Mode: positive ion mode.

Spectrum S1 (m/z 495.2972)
495.2977:100[C28H39N4O4+ (precursor)] 466.2713:29[C27H36N3O4+ (loss of CH3N)] 478.2706:11[C28H36N3O4+ (loss of NH3)] 421.2127:10[C25H29N2O4+ (loss of C3H10N2)] 155.1182:10[C8H15N2O+] 452.2560:9[C26H34N3O4+ (loss of C2H5N)] 467.2741:9 225.0914:7[C15H13O2+] 112.1125:7[C7H14N+] 350.1748:5[C22H24NO3+ (loss of C6H15N3O)]
Call: Likely formula C28H38N4O4 ([M+H]+, ion C28H39N4O4+). Class: Macrolactams. Retention 3.6 min.
Candidates for C28H38N4O4 [M+H]+, with the chance of each: O=C1CC2NCCCNCCCCN(CCCN1)C(=O)CCc1ccc(O)c(c1)Oc1ccc2cc1 (in silico) 0.17; other 0.83

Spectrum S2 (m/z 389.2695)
355.2631:100 353.2455:92 147.1166:83[C11H15+] 159.1162:73[C12H15+] 389.2680:69[C24H37O4+ (precursor)] 133.1022:59[C10H13+] 161.1318:56[C12H17+] 145.1011:56[C11H13+] 335.2375:47[C24H31O+ (loss of 3 H2O)] 213.1633:46[C16H21+ (loss of C8H16O4)]
Call: Composition C24H37O4+; not identified further. Retention 5.7 min.
Candidates for C24H36O4 [M+H]+, with the chance of each: 3,7-Diketocholanic acid, CC(CCC(=O)O)C1CCC2C3C(=O)CC4CC(=O)CCC4(C)C3CCC12C 0.07; 3,6-Diketocholanic acid, CC(CCC(=O)O)C1CCC2C3CC(=O)C4CC(=O)CCC4(C)C3CCC12C 0.04; other 0.89

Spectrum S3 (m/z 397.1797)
234.1489:100[C14H20NO2+ (loss of C5H9NO3S)] 235.1532:15 192.1388:13[C12H18NO+] 216.1383:12[C14H18NO+ (loss of C5H11NO4S)] 176.1081:9[C11H14NO+] 148.0754:7[C9H10NO+]
Call: Ion formula probably C19H29N2O5S+. Class: Carboxylic acids and derivatives. Retention 4.3 min.

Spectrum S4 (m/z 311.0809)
156.0769:100[C6H10N3O2+ (loss of C6H5NO2S)] 108.0447:39[C6H6NO+] 156.0115:39[C6H6NO2S+ (loss of C6H9N3O2)] 92.0504:23[C6H6N+] 311.0809:17[C12H15N4O4S+ (precursor)] 245.1031:11[C12H13N4O2+ (loss of H2O2S)] 154.0612:11[C6H8N3O2+ (loss of C6H7NO2S)] 155.0688:8 173.0584:8 218.0233:8[C6H8N3O4S+ (loss of C6H7N)]
Call: [M+H]+ of C12H14N4O4S, probably Sulfadimethoxine, COc1cc(NS(=O)(=O)c2ccc(N)cc2)nc(OC)n1. Class: Benzene and substituted derivatives. Retention 4.6 min.
Candidates for C12H14N4O4S [M+H]+, with the chance of each: Sulfadimethoxine, COc1cc(NS(=O)(=O)c2ccc(N)cc2)nc(OC)n1 0.79; sulphamoprine, COc1cc(OC)nc(NS(=O)(=O)c2ccc(N)cc2)n1 0.09; Sulfadoxine, COc1ncnc(NS(=O)(=O)c2ccc(N)cc2)c1OC 0.05; other 0.07

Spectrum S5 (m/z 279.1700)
120.0812:100[C8H10N+ (loss of C7H13NO3)] 86.0977:76 107.0495:11[C7H7O+ (loss of C8H16N2O2)] 103.0545:9[C8H7+ (loss of C7H16N2O3)] 121.0835:8 166.0884:8 167.0815:7[C8H11N2O2+ (loss of C7H12O)] 136.0750:7[C8H10NO+ (loss of C7H13NO2)] 110.0716:5 69.0722:5
Call: [M+H]+ of C15H22N2O3; a weak lead is 2-[[(2S)-2-amino-3-phenylpropanoyl]amino]hexanoic acid, CCCCC(NC(=O)C(N)Cc1ccccc1)C(=O)O or something close to it. Class: Carboxylic acids and derivatives. This scan alone may not settle the call. Retention 3.7 min.

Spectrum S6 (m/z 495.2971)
495.2975:100[C28H39N4O4+ (precursor)] 466.2724:31[C27H36N3O4+ (loss of CH3N)] 267.1206:26 493.2825:21 265.0855:18[C17H13O3+] 478.2696:13[C28H36N3O4+ (loss of NH3)] 155.1180:12[C8H15N2O+] 120.0818:11[C8H10N+] 467.2738:10 421.2114:9[C25H29N2O4+ (loss of C3H10N2)]
Call: Likely formula C28H38N4O4 ([M+H]+, ion C28H39N4O4+). This scan alone may not settle the call. Retention 3.8 min.
Candidates for C28H38N4O4 [M+H]+, with the chance of each: O=C1CC2NCCCNCCCCN(CCCN1)C(=O)CCc1ccc(O)c(c1)Oc1ccc2cc1 (in silico) 0.10; other 0.90

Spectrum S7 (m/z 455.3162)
413.2670:100 173.1324:37[C13H17+] 187.1483:30[C14H19+] 189.1645:29[C14H21+] 119.0854:28[C9H11+] 133.1001:27 414.2709:26 175.1483:24[C13H19+] 159.1168:24[C12H15+] 163.1475:22[C12H19+]
Call: Ion formula probably C29H43O4+. This scan alone may not settle the call. Retention 6.2 min.

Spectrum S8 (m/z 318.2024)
173.1291:100[C8H17N2O2+ (loss of C6H11NO3)] 159.1126:95[C7H15N2O2+ (loss of C7H13NO3)] 86.0979:82 102.0923:53[C5H12NO+] 219.1140:34[C12H15N2O2+ (loss of C2H13NO3)] 72.0817:26[C4H10N+] 84.0817:24[C5H10N+] 277.1288:22 129.1024:18[C6H13N2O+ (loss of C8H15NO4)] 110.0712:17[C5H8N3+]
Call: Ion formula probably C14H28N3O5+. Another ion of the same compound would help confirm this. Retention 3.5 min.

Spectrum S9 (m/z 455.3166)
413.2692:100[C26H37O4+ (loss of C3H6)] 161.1318:42[C12H17+] 159.1168:38[C12H15+] 175.1475:34[C13H19+] 187.1488:32[C14H19+] 173.1333:31[C13H17+] 147.1167:29[C11H15+] 414.2701:29 201.1617:27 109.1025:26
Call: Ion formula probably C29H43O4+. Retention 6.2 min.

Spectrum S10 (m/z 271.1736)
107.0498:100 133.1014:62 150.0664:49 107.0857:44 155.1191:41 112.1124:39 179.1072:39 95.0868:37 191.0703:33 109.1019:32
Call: Fragments with one fitting formula: 112.1124 C7H14N+, 109.1019 C8H13+, 107.0857 C8H11+. No formula scored well. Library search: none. Retention 3.6 min.

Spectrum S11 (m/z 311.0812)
263.0819:100 156.0768:87[C6H10N3O2+ (loss of C6H5NO2S)] 108.0447:45[C6H6NO+] 156.0115:42[C6H6NO2S+ (loss of C6H9N3O2)] 92.0504:22[C6H6N+] 264.0860:21 311.0818:16[C12H15N4O4S+ (precursor)] 245.1030:15[C12H13N4O2+ (loss of H2O2S)] 206.0837:14 281.0932:12
Call: Composition C12H15N4O4S+; not identified further. Class: Benzene and substituted derivatives. Retention 4.8 min.

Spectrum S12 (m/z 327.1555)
250.1075:100[C13H16NO4+ (loss of C2H7NO2)] 222.1130:65[C12H16NO3+ (loss of C3H7NO3)] 292.1192:42[C15H18NO5+ (loss of H2O + NH3)] 178.1229:36[C11H16NO+ (loss of C4H7NO5)] 224.1295:32 274.1083:31[C15H16NO4+ (loss of 2 H2O + NH3)] 166.0503:28[C8H8NO3+ (loss of C7H15NO3)] 264.1228:26[C14H18NO4+ (loss of CH5NO2)] 249.1248:25 194.1175:17[C11H16NO2+ (loss of C4H7NO4)]
Call: Likely formula C15H22N2O6 ([M+H]+, ion C15H23N2O6+). Retention 3.9 min.

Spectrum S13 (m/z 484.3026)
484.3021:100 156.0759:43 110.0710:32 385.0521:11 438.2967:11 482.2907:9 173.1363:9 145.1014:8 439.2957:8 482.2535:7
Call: Neutral losses: CH2O2 to 438.2967. Fragments with one fitting formula: 145.1014 C11H13+, 110.0710 C5H8N3+. Commonly read as 110.0710 (histidine immonium), though other structures fit. No formula scored well. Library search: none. Retention 4.6 min.

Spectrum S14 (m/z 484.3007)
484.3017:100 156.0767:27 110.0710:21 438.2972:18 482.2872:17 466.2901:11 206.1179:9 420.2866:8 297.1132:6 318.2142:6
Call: Neutral losses: H2O to 466.2901. Fragments with one fitting formula: 156.0767 C6H10N3O2+, 110.0710 C5H8N3+. Commonly read as 110.0710 (histidine immonium), though other structures fit. Formula candidates: C24H42N3O7+, score 0.25. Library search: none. Retention 4.4 min.

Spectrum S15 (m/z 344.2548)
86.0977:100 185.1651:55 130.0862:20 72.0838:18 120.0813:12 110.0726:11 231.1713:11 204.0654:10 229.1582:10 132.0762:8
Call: Composition C17H34N3O4+; not identified further. This scan alone may not settle the call. Retention 3.9 min.

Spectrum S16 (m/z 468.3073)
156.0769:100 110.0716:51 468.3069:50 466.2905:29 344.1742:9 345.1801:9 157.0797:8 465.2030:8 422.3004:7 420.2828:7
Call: Fragments with one fitting formula: 156.0769 C6H10N3O2+, 110.0716 C5H8N3+. Commonly read as 110.0716 (histidine immonium), though other structures fit. Formula candidates: C24H42N3O6+, score 0.26. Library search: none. Retention 4.5 min.

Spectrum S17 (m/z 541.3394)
541.3399:100[C30H45N4O5+ (precursor)] 191.0705:63[C11H11O3+] 377.2558:30[C20H33N4O3+ (loss of C10H12O2)] 129.1388:13[C7H17N2+] 248.1286:9[C14H18NO3+] 151.0754:7[C9H11O2+] 378.2567:7 192.0729:7 362.2426:7 112.1118:7[C7H14N+]
Call: Likely formula C30H44N4O5 ([M+H]+, ion C30H45N4O5+). Retention 3.6 min.

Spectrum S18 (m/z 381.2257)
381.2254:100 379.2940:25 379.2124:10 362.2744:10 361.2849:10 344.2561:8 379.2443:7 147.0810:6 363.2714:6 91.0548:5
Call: Fragments with one fitting formula: 91.0548 C7H7+. Commonly read as 91.0548 (benzyl or tropylium), though other structures fit. No formula scored well. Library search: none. Retention 5.3 min.

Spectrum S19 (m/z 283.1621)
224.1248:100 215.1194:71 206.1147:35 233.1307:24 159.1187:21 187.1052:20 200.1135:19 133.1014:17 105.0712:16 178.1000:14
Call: No formula scored well. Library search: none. Retention 5.4 min.

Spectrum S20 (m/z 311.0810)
263.0817:100 156.0774:86[C6H10N3O2+ (loss of C6H5NO2S)] 156.0120:33[C6H6NO2S+ (loss of C6H9N3O2)] 108.0448:29[C6H6NO+] 206.0834:23 264.0860:21 92.0502:18[C6H6N+] 311.0812:14[C12H15N4O4S+ (precursor)] 245.1044:10[C12H13N4O2+ (loss of H2O2S)] 281.0912:9
Call: Composition C12H15N4O4S+; not identified further. Class: Benzene and substituted derivatives. Retention 4.8 min.

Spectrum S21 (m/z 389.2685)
371.2584:100[C24H35O3+ (loss of H2O)] 353.2478:84[C24H33O2+ (loss of 2 H2O)] 259.1676:34 159.1176:34[C12H15+] 145.1005:32[C11H13+] 335.2401:26 197.1337:22[C15H17+ (loss of C9H20O4)] 199.1496:19 372.2603:19 147.1178:19[C11H15+]
Call: [M+H-2H2O]+ of C24H40O6; probably CC(CCC(=O)O)C1CCC2C3C(O)C(O)C4CC(O)CCC4(C)C3CC(O)C12C or a near isomer. Class: Steroids and steroid derivatives. Retention 5.1 min.
Candidates, with the chance of each: 3beta,7alpha,12alpha-Trihydroxychol-5-en-24-oic Acid, CC(CCC(=O)O)C1CCC2C3C(O)C=C4CC(O)CCC4(C)C3CC(O)C12C as [M+H-H2O]+ 0.11; CC(CCC(=O)O)C1CCC2C3C(O)C(O)C4CC(O)CCC4(C)C3CC(O)C12C as [M+H-2H2O]+ 0.05; CC(CCC(=O)O)C1CCC2C3C(=O)C(O)C4CC(O)CCC4(C)C3CCC12C as [M+H-H2O]+ 0.04; other 0.80

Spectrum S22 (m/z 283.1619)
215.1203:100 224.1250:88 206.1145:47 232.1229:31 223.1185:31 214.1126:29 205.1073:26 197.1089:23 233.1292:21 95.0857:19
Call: Fragments with one fitting formula: 95.0857 C7H11+. No formula scored well. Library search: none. Retention 5.5 min.

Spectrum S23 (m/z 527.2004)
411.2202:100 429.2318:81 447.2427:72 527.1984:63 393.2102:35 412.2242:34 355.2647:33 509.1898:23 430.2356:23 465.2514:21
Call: Neutral losses: H2O to 509.1898, SO3 to 447.2427. No formula scored well. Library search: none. Retention 5.2 min.

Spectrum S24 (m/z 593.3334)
343.1656:100[C19H23N2O4+] 344.1717:59 593.3333:19[C33H45N4O6+ (precursor)] 591.3184:17 345.1757:11 468.2490:11[C26H34N3O5+ (loss of C7H11NO)] 469.2561:9 467.2407:6 466.2344:6[C26H32N3O5+ (loss of C7H13NO)] 470.2618:3
Call: Likely formula C33H44N4O6 ([M+H]+, ion C33H45N4O6+). Class: Tetrapyrroles and derivatives. Retention 4.7 min.
Candidates for C33H44N4O6 [M+H]+, with the chance of each: CCC1=C(C)C(=O)NC1CC1=NC(=Cc2[nH]c(CC3NC(=O)C(CC)C3C)c(C)c2CCC(=O)O)C(CCC(=O)O)=C1C (in silico) 0.12; CCC=C(C)C(Cc1[nH]c(C=C2N=C(CC3NC(=O)C(C)=C3CC)C(C)=C2CCC(=O)O)c(CCC(=O)O)c1C)NC=O 0.04; other 0.84

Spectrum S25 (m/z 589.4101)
421.3456:100[C30H45O+ (loss of C5H12O6)] 439.3578:53[C30H47O2+ (loss of C5H10O5)] 422.3500:32 245.1898:20[C17H25O+] 409.3475:16[C29H45O+ (loss of C6H12O6)] 149.1317:16[C11H17+] 440.3606:15 161.1326:14[C12H17+] 203.1801:13[C15H23+] 207.1736:13
Call: Likely formula C35H56O7 ([M+H]+, ion C35H57O7+). Retention 5.9 min.

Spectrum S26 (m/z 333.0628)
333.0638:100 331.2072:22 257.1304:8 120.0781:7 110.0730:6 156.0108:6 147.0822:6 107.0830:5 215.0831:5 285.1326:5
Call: Composition C12H14N4NaO4S+; not identified further. Another ion of the same compound would help confirm this. Retention 4.6 min.

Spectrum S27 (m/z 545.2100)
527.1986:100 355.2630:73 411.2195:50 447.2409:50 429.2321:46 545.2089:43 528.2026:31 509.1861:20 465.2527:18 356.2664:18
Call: Neutral losses: H2O to 527.1986, SO3 to 465.2527. Formula candidates: C23H37N4O7S2+, score 0.09. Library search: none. Retention 5.1 min.

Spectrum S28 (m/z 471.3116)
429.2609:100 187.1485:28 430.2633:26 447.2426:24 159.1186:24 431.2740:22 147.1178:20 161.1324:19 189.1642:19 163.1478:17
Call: Composition C29H43O5+; not identified further. Retention 5.5 min.

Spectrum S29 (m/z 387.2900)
159.1171:100[C12H15+] 369.2791:97[C25H37O2+ (loss of H2O)] 161.1322:81[C12H17+] 147.1172:72[C11H15+] 133.1013:54[C10H13+] 213.1632:50[C16H21+ (loss of C9H18O3)] 135.1171:50[C10H15+] 173.1323:49[C13H17+] 119.0861:46[C9H11+] 145.1010:44[C11H13+]
Call: [M+H-2H2O]+ of C25H42O5; probably COC(=O)CCC(C)C1CCC2C3C(O)C(O)C4CC(O)CCC4(C)C3CCC12C or a near isomer. Retention 6.1 min.
Candidates, with the chance of each: COC(=O)CCC(C)C1CCC2C3C(O)C(O)C4CC(O)CCC4(C)C3CCC12C as [M+H-2H2O]+ 0.23; COC(=O)CCC(C)C1CCC2C3C(O)CC4(O)CC(O)CCC4(C)C3CCC12C as [M+H-2H2O]+ 0.08; COC(=O)CCC(C)C1CCC2C3CC(=O)C4CC(O)CCC4(C)C3CCC12C as [M+H-H2O]+ 0.04; other 0.65

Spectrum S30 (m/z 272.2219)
254.2111:100[C15H28NO2+ (loss of H2O)] 272.2212:37[C15H30NO3+ (precursor)] 222.1848:25[C14H24NO+ (loss of CH6O2)] 255.2139:14 95.0839:4 245.0670:4 121.1005:3
Call: [M+H]+ of C15H29NO3; best candidate, uncertain: COC(=O)CCCCCCCC1CCC(O)C(C)N1. Retention 4.3 min.
Candidates for C15H29NO3 [M+H]+, with the chance of each: COC(=O)CCCCCCCC1CCC(O)C(C)N1 0.53; other 0.47

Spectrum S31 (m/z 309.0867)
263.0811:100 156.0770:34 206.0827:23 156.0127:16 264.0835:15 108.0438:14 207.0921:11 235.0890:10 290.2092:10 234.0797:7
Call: Neutral losses: CH2O2 to 263.0811. Fragments with one fitting formula: 156.0770 C6H10N3O2+. No formula scored well. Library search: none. Retention 4.8 min.

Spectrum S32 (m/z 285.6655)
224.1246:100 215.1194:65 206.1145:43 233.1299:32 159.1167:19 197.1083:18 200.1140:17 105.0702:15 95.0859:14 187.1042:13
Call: No formula scored well. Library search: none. Retention 5.4 min.

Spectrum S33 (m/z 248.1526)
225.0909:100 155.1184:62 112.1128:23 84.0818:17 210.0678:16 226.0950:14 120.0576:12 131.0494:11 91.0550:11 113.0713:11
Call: Fragments with one fitting formula: 155.1184 C8H15N2O+, 113.0713 C5H9N2O+, 112.1128 C7H14N+. No formula scored well. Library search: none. Retention 3.7 min.

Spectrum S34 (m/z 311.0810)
156.0769:100[C6H10N3O2+ (loss of C6H5NO2S)] 156.0116:40[C6H6NO2S+ (loss of C6H9N3O2)] 108.0448:34[C6H6NO+] 311.0811:20[C12H15N4O4S+ (precursor)] 92.0503:19[C6H6N+] 245.1035:13[C12H13N4O2+ (loss of H2O2S)] 154.0607:11[C6H8N3O2+ (loss of C6H7NO2S)] 155.0688:8 218.0233:8[C6H8N3O4S+ (loss of C6H7N)] 173.0585:7
Call: [M+H]+ of C12H14N4O4S, probably Sulfadimethoxine, COc1cc(NS(=O)(=O)c2ccc(N)cc2)nc(OC)n1. Class: Benzene and substituted derivatives. Retention 4.6 min.
Candidates for C12H14N4O4S [M+H]+, with the chance of each: Sulfadimethoxine, COc1cc(NS(=O)(=O)c2ccc(N)cc2)nc(OC)n1 0.79; sulphamoprine, COc1cc(OC)nc(NS(=O)(=O)c2ccc(N)cc2)n1 0.09; Sulfadoxine, COc1ncnc(NS(=O)(=O)c2ccc(N)cc2)c1OC 0.05; other 0.07

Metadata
Organism: Mus musculus
MS platform: maXis
Preparation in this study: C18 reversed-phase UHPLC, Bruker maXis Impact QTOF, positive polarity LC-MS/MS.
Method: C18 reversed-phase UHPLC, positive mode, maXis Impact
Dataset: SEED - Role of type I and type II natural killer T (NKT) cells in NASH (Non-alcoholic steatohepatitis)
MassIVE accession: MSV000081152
